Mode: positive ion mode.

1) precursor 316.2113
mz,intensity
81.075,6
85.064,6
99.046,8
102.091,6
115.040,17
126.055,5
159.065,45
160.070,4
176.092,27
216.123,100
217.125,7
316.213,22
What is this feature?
[M+H]+ of C16H29NO5; best candidate, uncertain: COC(=O)CCC(=O)OCCN1C(C)(C)CC(O)CC1(C)C. tR 1.6 min.
Ranked candidates for C16H29NO5 [M+H]+: 56% COC(=O)CCC(=O)OCCN1C(C)(C)CC(O)CC1(C)C; 6% C=C(CC(=O)OC)OOCCN1C(C)(C)CC(O)CC1(C)C; 3% COC(=O)CCC(=O)OCCN1C(C)(C)CCC(O)C1(C)C; 35% other
Annotated peaks: 102.091: C5H12NO+; 115.040: C5H7O3+; 126.055: C6H8NO2+; 159.065: C7H11O4+; 176.092: C7H14NO4+; 216.123: C10H18NO4+; 316.213: precursor

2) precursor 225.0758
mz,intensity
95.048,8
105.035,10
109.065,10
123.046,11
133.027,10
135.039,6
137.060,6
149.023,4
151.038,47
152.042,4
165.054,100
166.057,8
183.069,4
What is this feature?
Tentative composition C11H13O5+. Another ion of the same compound would help confirm this. tR 1.9 min.
Annotated peaks: 109.065: C7H9O+; 137.060: C8H9O2+ (loss of C3H4O3); 149.023: C8H5O3+ (loss of C3H8O2); 165.054: C9H9O3+ (loss of C2H4O2)

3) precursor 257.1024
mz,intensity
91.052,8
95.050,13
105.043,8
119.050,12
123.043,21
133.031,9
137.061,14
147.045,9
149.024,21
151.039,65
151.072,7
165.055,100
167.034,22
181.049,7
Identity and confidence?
Losses from the precursor: C6H10O5 to 95.050. Candidate ion formulas, none certain: C12H17O6+, score 0.70. If right, neutral C12H16O6, [M+H]+. If C12H17O6+: assigned ions: 181.049 C9H9O4+, 167.034 C8H7O4+, 165.055 C9H9O3+, 151.039 C8H7O3+, 147.045 C9H7O2+, 119.050 C8H7O+, 95.050 C6H7O+. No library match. tR 1.9 min.

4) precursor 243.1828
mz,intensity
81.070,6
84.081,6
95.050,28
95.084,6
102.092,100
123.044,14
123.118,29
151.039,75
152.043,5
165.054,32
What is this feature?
By mass alone: 123.118 C9H15+, 102.092 C5H12NO+, 84.081 C5H10N+, 81.070 C6H9+. No formula scored well. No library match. tR 2.0 min.

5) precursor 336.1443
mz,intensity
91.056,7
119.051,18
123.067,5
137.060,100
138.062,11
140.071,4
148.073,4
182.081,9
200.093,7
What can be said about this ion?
Tentative composition C17H22NO6+. tR 3.9 min.
Annotated peaks: 137.060: C8H9O2+; 140.071: C7H10NO2+; 182.081: C9H12NO3+; 200.093: C9H14NO4+

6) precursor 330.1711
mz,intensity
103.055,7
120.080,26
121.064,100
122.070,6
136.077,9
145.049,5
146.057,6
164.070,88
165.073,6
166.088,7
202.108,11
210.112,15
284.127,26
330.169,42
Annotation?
Tentative composition C19H24NO4+. tR 4.1 min.
Annotated peaks: 103.055: C8H7+; 120.080: C8H10N+; 121.064: C8H9O+; 145.049: C6H9O4+; 164.070: C9H10NO2+; 202.108: C9H16NO4+; 210.112: C11H16NO3+; 330.169: precursor

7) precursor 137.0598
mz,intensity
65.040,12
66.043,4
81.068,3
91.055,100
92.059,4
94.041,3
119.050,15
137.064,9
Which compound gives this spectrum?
Ion C8H9O2+, likely [M+H]+ of C8H8O2; structure open. tR 4.2 min.
Ranked candidates for C8H8O2 [M+H]+: 8% 3,4-Dihydroxystyrene, C=Cc1ccc(O)c(O)c1; 4% 2-hydroxy-3-methylcyclohepta-2,4,6-trien-1-one, Cc1ccccc(=O)c1O; 3% 2'-Hydroxyacetophenone, CC(=O)c1ccccc1O; 3% Phenylacetic acid, O=C(O)Cc1ccccc1; 82% other
Annotated peaks: 91.055: C7H7+ (loss of CH2O2); 119.050: C8H7O+ (loss of H2O)

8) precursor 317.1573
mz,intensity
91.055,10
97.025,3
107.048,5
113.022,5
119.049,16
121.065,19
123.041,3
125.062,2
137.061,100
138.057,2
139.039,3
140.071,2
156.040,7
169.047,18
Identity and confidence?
By mass alone: 137.061 C8H9O2+, 121.065 C8H9O+, 91.055 C7H7+. No formula scored well. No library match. tR 4.2 min.

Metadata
Source given for the study: food metagenome
Acquired on: maXis
Study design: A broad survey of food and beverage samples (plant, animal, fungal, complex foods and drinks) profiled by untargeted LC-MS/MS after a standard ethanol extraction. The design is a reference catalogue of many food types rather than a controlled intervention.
Sample metadata: material: Olive_oil; extract: ethanol-water (9:1); setting: liquid; food category: food_source_plant; method: C18 reverse phase UHPLC, ESI positive, Bruker maXis impact HD
Study: GFOP - Food - Beverage - Data set 1
MassIVE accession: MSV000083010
